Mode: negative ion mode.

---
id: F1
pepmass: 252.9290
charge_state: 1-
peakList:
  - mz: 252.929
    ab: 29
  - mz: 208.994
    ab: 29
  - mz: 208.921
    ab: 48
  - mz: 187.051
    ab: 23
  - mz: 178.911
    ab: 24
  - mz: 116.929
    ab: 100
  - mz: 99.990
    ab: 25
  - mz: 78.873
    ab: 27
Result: Likely inorganic or metal-containing ion. The spectrum may be mixed. Elutes at 9.7 min. Collision energy 40.

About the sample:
Instrument: Thermo Q Exactive HF hybrid Orbitrap
Study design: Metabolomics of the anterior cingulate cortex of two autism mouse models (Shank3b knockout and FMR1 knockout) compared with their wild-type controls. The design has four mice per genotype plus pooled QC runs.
Preparation in this study: Cortex ground in liquid nitrogen, extracted with 80% methanol, diluted to 53% methanol, centrifuged. Reversed-phase UHPLC (Hypersil GOLD aQ) on Q Exactive HF, positive and negative modes; Compound Discoverer 3.1.
Sample: run type: pooled QC; chromatography: Reversed phase; Thermo Hypersil GOLD aQ (100 x 2.1mm,1.9um); material: Brain cortex
Project: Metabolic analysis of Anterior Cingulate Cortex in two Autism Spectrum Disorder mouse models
